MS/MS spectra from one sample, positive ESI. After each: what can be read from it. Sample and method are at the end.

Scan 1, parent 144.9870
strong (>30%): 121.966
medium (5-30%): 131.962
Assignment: Likely inorganic or metal-containing ion. RT = 10.1 min

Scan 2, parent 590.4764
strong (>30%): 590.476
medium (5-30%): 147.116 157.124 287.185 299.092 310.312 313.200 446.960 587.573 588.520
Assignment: Best ion formula, uncertain: C34H65NNaO5+. This ion alone may not settle the call. RT = 9.7 min

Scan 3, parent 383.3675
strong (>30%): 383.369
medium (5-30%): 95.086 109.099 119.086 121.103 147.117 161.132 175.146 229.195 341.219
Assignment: Ion formula C28H47+; adduct and structure open. RT = 9.9 min

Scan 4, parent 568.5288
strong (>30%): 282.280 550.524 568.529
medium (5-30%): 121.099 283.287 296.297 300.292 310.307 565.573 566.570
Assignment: Best ion formula, uncertain: C35H70NO4+. RT = 9.8 min

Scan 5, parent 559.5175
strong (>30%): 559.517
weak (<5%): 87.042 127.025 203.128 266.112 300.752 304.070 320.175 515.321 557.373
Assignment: Ion formula C34H68N2NaO2+; adduct and structure open. This ion alone may not settle the call. RT = 10.5 min

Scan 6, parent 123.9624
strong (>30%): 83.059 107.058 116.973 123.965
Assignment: Likely inorganic or metal-containing ion. This scan alone may not settle the call. RT = 10.4 min

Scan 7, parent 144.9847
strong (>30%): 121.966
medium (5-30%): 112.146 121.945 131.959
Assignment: Likely inorganic or metal-containing ion. This scan alone may not settle the call. RT = 9.9 min

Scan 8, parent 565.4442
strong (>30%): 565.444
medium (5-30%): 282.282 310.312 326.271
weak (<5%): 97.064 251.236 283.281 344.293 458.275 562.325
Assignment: Best ion formula, uncertain: C32H62NaO6+. This ion alone may not settle the call. RT = 9.8 min

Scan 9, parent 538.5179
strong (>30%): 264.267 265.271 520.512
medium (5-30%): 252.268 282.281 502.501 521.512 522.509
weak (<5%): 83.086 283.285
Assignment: Ion formula C34H68NO3+; adduct and structure open. This scan alone may not settle the call. RT = 9.9 min

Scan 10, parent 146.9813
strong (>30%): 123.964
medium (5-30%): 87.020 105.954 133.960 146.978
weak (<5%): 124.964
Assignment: Likely inorganic or metal-containing ion. RT = 10.5 min

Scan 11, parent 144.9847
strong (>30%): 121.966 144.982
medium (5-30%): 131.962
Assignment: Likely inorganic or metal-containing ion. This scan alone may not settle the call. RT = 10.5 min

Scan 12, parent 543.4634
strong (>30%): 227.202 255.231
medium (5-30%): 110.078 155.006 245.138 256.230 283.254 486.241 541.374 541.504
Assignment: Best ion formula, uncertain: C32H63O6+. This scan alone may not settle the call. RT = 9.7 min

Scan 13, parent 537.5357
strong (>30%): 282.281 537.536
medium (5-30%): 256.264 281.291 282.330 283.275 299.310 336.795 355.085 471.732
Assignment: Ion C34H69N2O2+, likely [M+H]+ of C34H68N2O2; structure open. RT = 10.4 min

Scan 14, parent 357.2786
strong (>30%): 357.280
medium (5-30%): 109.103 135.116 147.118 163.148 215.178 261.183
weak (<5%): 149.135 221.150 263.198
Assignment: Ion formula C24H37O2+; adduct and structure open. RT = 10.2 min

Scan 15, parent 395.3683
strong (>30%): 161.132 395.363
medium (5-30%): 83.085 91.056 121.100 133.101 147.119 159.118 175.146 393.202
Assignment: Fragments with one fitting formula: 161.132 C12H17+, 133.101 C10H13+, 83.085 C6H11+. RT = 9.7 min

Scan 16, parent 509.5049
strong (>30%): 254.248 [C16H32NO+] 282.279 [C18H36NO+] 509.503 [C32H65N2O2+ precursor]
medium (5-30%): 226.218 253.264 [C16H33N2+] 255.253 281.298 283.285 299.303 311.316
Assignment: Best ion formula, uncertain: C32H65N2O2+. This scan alone may not settle the call. RT = 9.7 min.
Candidates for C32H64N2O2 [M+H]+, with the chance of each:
  N-[2-(tetradecanoylamino)ethyl]hexadecanamide, CCCCCCCCCCCCCCCC(=O)NCCNC(=O)CCCCCCCCCCCCC, p=11%
  N-[4-(tetradecanoylamino)butyl]tetradecanamide, CCCCCCCCCCCCCC(=O)NCCCCNC(=O)CCCCCCCCCCCCC, p=3%
  something else, p=86%

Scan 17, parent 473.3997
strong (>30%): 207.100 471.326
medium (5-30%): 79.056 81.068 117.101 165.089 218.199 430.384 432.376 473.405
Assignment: Best ion formula, uncertain: C31H53O3+. RT = 10.0 min

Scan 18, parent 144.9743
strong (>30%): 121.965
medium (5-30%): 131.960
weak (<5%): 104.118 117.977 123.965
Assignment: Likely inorganic or metal-containing ion. RT = 10.2 min

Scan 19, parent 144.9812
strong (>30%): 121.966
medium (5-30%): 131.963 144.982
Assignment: Likely inorganic or metal-containing ion. RT = 10.3 min

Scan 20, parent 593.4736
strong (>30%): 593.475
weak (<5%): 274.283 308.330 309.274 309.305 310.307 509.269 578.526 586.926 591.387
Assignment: Best ion formula, uncertain: C34H66NaO6+. This ion alone may not settle the call. RT = 10.3 min

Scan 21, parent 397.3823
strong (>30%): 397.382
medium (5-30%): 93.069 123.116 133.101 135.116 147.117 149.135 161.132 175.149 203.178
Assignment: Best ion formula, uncertain: C29H49+. RT = 10.2 min

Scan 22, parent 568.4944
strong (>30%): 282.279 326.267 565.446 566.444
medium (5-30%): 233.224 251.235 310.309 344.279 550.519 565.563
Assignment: Ion formula C34H66NO5+; adduct and structure open. RT = 9.7 min

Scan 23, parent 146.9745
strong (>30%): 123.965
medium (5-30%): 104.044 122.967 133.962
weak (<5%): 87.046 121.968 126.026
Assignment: Likely inorganic or metal-containing ion. RT = 10.5 min

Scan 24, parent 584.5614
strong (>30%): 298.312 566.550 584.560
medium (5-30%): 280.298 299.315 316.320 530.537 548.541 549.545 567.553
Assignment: Ion formula C36H74NO4+; adduct and structure open. This scan alone may not settle the call. RT = 9.9 min

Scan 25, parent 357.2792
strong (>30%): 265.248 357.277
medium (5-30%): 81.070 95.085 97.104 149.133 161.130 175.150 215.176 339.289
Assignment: Best ion formula, uncertain: C24H37O2+. RT = 9.7 min

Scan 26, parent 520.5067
strong (>30%): 264.269 [C18H34N+] 520.512 [C34H66NO2+ precursor]
medium (5-30%): 84.046 98.983 252.270 265.277 282.278 [C18H36NO+] 287.142 517.356 518.316
Assignment: Best ion formula, uncertain: C34H66NO2+. Class: Sphingolipids. RT = 9.9 min

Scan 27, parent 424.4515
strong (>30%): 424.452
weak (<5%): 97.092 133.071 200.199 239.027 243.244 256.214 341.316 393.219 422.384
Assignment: Best ion formula, uncertain: C28H58NO+. This scan alone may not settle the call. RT = 10.0 min

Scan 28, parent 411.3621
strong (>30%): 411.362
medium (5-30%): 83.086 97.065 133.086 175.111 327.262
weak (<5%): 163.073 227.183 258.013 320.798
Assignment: Best ion formula, uncertain: C29H47O+. RT = 9.7 min

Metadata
Sample origin: Homo sapiens
Acquired on: maXis impact HD
Method: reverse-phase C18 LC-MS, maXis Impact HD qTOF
Extract: 90% ethanol-water
Material: stool (fecal swab)
Title: American Gut Phase 1 - Metabolomics
Keywords: human, stool, fecal, metabolome
